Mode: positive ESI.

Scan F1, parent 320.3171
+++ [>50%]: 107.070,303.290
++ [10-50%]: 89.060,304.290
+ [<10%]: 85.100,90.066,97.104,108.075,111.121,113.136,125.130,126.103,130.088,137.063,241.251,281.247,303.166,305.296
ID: Tentatively 2-(2-tetradecoxyethoxy)ethanol, CCCCCCCCCCCCCCOCCOCCO or a related isomer (C18H38O3, [M+NH4]+). Eluted at 7.7 min.
Peak formulas, by exact mass: 85.100 = C6H13+; 107.070 = C4H11O3+; 241.251 = C16H33O+ loss of C2H9NO2; 303.290 = C18H39O3+ loss of NH3
Candidates for C18H38O3 [M+NH4]+, with the chance of each: 58% 2-(2-tetradecoxyethoxy)ethanol, CCCCCCCCCCCCCCOCCOCCO; 42% something else

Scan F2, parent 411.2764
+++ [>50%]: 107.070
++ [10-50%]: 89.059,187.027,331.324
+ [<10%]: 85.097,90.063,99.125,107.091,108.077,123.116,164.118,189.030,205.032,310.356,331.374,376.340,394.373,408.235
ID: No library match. No confident formula. Small ions: 107.070 C4H11O3+, 89.059 C4H9O2+. Often a marker: 89.059 (polyethylene glycol unit); isomers are possible. Eluted at 7.7 min.

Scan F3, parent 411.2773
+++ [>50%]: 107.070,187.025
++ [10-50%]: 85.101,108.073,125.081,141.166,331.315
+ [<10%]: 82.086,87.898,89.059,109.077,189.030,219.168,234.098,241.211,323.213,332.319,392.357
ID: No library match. No confident formula. Small ions: 109.077 C6H9N2+, 107.070 C4H11O3+, 89.059 C4H9O2+, 85.101 C6H13+. Eluted at 7.7 min.

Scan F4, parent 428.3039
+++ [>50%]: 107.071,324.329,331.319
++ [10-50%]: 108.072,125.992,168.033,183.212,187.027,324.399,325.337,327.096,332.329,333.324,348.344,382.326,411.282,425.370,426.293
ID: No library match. No confident formula. Precursor loses SO3 to 348.344. Small ions: 107.071 C4H11O3+. Eluted at 7.7 min.

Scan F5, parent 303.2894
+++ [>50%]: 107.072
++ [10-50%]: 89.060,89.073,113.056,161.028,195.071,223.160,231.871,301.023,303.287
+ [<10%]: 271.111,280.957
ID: Ion formula C18H39O3+; adduct and structure open. A better scan would help confirm this. Eluted at 7.7 min.

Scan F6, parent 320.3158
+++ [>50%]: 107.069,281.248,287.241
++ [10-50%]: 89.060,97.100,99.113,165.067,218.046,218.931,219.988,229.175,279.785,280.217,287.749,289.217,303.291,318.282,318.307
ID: Ion formula C18H42NO3+; adduct and structure open. A better scan would help confirm this. Some main peaks are unassigned, so the spectrum may be mixed. Eluted at 7.7 min.

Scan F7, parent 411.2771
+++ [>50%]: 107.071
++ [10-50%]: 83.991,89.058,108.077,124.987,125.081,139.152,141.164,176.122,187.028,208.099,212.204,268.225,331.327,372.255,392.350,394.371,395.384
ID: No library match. No confident formula. Small ions: 141.164 C10H21+, 107.071 C4H11O3+. Eluted at 7.8 min.

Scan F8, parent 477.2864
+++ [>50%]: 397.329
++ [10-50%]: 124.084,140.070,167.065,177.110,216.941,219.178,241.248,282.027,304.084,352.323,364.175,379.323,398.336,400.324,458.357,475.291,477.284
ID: Ion formula probably C22H46NaO7S+. A better scan would help confirm this. Eluted at 7.8 min.

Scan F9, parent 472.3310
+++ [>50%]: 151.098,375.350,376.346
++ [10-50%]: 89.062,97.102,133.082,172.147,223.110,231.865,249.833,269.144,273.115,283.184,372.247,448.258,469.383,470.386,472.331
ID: Ion formula probably C22H50NO7S+. This ion alone may not settle the call. Eluted at 7.8 min.

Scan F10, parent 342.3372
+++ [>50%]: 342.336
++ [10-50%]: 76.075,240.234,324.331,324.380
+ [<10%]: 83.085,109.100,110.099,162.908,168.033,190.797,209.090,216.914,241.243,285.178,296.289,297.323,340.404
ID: Ion formula probably C21H44NO2+. Eluted at 7.8 min.

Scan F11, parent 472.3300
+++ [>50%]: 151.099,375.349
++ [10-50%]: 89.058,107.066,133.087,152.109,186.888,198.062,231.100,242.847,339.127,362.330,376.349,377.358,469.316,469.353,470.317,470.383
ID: Ion formula probably C22H50NO7S+. This ion alone may not settle the call. Eluted at 7.8 min.

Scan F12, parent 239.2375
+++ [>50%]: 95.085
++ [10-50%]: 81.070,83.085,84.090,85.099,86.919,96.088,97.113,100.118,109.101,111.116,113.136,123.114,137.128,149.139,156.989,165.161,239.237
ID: Ion formula C16H31O+; adduct and structure open. A better scan would help confirm this. Eluted at 7.9 min.

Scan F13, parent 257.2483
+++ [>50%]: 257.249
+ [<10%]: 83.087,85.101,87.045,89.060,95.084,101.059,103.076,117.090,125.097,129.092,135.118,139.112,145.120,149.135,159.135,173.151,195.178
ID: Likely Palmitic acid, CCCCCCCCCCCCCCCC(=O)O or a close isomer (C16H32O2, [M+H]+). Class: Fatty Acyls. Eluted at 7.9 min.
Peak formulas, by exact mass: 83.087 = C6H11+; 85.101 = C6H13+; 87.045 = C4H7O2+; 95.084 = C7H11+; 101.059 = C5H9O2+; 103.076 = C5H11O2+; 117.090 = C6H13O2+; 125.097 = C8H13O+; 129.092 = C7H13O2+; 135.118 = C10H15+; 139.112 = C9H15O+; 257.249 = C16H33O2+ (precursor)
Candidates for C16H32O2 [M+H]+, with the chance of each: 29% Palmitic acid, CCCCCCCCCCCCCCCC(=O)O; 17% Methyl pentadecanoate, CCCCCCCCCCCCCCC(=O)OC; 54% something else

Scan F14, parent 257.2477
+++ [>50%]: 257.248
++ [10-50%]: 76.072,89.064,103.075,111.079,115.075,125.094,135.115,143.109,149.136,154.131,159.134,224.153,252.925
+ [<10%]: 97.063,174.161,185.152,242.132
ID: Likely formula C16H32O2 ([M+H]+, ion C16H33O2+). Eluted at 7.9 min.

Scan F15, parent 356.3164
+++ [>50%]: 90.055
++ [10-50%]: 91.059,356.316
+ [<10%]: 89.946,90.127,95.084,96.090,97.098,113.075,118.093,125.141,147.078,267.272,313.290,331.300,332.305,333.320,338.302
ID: Tentatively N-Stearoyl alanine, CCCCCCCCCCCCCCCCCC(=O)NC(C)C(=O)O or a related isomer (C21H41NO3, [M+H]+). Class: Carboxylic acids and derivatives. Eluted at 8.0 min.
Peak formulas, by exact mass: 90.055 = C3H8NO2+; 95.084 = C7H11+; 356.316 = C21H42NO3+ (precursor)
Candidates for C21H41NO3 [M+H]+, with the chance of each: 19% N-Stearoyl alanine, CCCCCCCCCCCCCCCCCC(=O)NC(C)C(=O)O; 4% 3-(octadecanoylamino)propanoic acid, CCCCCCCCCCCCCCCCCC(=O)NCCC(=O)O; 77% something else

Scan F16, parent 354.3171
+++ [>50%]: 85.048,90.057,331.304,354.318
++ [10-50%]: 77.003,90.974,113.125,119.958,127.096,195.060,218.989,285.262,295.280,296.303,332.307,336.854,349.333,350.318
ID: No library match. No confident formula. Eluted at 8.2 min.

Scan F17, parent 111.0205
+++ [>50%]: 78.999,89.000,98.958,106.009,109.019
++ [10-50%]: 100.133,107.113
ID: Ion formula probably C2H8O3P+. A better scan would help confirm this. Some main peaks are unassigned, so the spectrum may be mixed. Eluted at 8.2 min.

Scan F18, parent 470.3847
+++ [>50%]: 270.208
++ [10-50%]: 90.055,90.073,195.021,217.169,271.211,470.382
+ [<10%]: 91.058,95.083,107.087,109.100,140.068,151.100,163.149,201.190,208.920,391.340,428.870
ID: Likely formula C27H51NO5 ([M+H]+, ion C27H52NO5+). Class: Carboxylic acids and derivatives. A better scan would help confirm this. Eluted at 8.2 min.
Peak formulas, by exact mass: 90.055 = C3H8NO2+; 109.100 = C8H13+; 163.149 = C12H19+; 270.208 = C15H28NO3+; 391.340 = C22H47O5+ loss of C5H5N; 470.382 = C27H52NO5+ (precursor)

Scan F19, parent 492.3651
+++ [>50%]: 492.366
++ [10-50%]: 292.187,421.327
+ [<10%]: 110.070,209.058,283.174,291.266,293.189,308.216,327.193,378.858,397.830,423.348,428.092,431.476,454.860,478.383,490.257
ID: Ion formula C27H51NNaO5+; adduct and structure open. This ion alone may not settle the call. Eluted at 8.2 min.

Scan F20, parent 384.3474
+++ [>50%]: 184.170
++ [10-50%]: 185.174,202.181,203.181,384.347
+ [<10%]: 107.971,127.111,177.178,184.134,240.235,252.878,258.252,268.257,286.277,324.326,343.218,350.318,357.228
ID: Likely formula C23H45NO3 ([M+H]+, ion C23H46NO3+). Class: Fatty Acyls. Eluted at 8.2 min.
Peak formulas, by exact mass: 127.111 = C8H15O+; 184.134 = C10H18NO2+; 184.170 = C11H22NO+; 202.181 = C11H24NO2+; 324.326 = C21H42NO+ loss of C2H4O2; 384.347 = C23H46NO3+ (precursor)
Candidates for C23H45NO3 [M+H]+, with the chance of each: 46% 11-(dodecanoylamino)undecanoic acid, CCCCCCCCCCCC(=O)NCCCCCCCCCCC(=O)O; 54% something else

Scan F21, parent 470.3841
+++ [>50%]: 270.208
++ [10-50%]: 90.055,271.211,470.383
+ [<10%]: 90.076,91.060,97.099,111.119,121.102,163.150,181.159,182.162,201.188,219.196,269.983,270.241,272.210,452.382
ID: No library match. Ranked ion formulas (unconfirmed): C27H52NO5+, score 0.60. If C27H52NO5+: assigned ions: 270.208 C15H28NO3+, 181.159 C12H21O+, 90.055 C3H8NO2+. Eluted at 8.2 min.

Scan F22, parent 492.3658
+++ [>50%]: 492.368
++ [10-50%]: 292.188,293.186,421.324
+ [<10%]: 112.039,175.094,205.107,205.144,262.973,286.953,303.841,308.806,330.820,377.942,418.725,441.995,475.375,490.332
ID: Ion formula C27H51NNaO5+; adduct and structure open. This ion alone may not settle the call. Eluted at 8.2 min.

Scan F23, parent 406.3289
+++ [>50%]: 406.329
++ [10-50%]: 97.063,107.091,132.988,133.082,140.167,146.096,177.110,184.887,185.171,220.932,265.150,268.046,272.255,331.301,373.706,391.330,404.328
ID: Ion formula probably C23H45NNaO3+. This ion alone may not settle the call. Some main peaks are unassigned, so the spectrum may be mixed. Eluted at 8.2 min.

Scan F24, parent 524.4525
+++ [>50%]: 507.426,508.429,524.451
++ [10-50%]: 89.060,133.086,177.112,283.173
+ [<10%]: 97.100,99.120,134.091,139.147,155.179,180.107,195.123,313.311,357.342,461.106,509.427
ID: Ion formula probably C28H62NO7+. Eluted at 8.3 min.
Peak formulas, by exact mass: 97.100 = C7H13+; 139.147 = C10H19+; 155.179 = C11H23+; 195.123 = C8H19O5+; 283.173 = C12H27O7+; 507.426 = C28H59O7+ loss of NH3; 524.451 = C28H62NO7+ (precursor)
Candidates for C28H58O7 [M+NH4]+, with the chance of each: 45% CCCCCCCCCCCCCCCCOCCOCCOCCOCCOCCOCCO; 55% something else

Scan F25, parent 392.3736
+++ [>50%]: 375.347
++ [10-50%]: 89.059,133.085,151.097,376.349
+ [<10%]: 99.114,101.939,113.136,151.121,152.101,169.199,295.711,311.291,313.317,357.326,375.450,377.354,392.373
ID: Likely formula C22H46O4 ([M+NH4]+, ion C22H50NO4+). Eluted at 8.3 min.
Peak formulas, by exact mass: 151.097 = C6H15O4+; 375.347 = C22H47O4+ loss of NH3; 392.373 = C22H50NO4+ (precursor)
Candidates for C22H46O4 [M+NH4]+, with the chance of each: 46% 2-[2-(2-hexadecoxyethoxy)ethoxy]ethanol, CCCCCCCCCCCCCCCCOCCOCCOCCO; 54% something else

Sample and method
Source given for the study: Homo sapiens
Instrument: maXis
Preparation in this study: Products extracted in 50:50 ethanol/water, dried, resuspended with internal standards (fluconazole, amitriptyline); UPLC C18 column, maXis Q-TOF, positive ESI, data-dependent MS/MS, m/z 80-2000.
Sample: method: UPLC-Q-TOF maXis positive mode; material: personal beauty product
Study: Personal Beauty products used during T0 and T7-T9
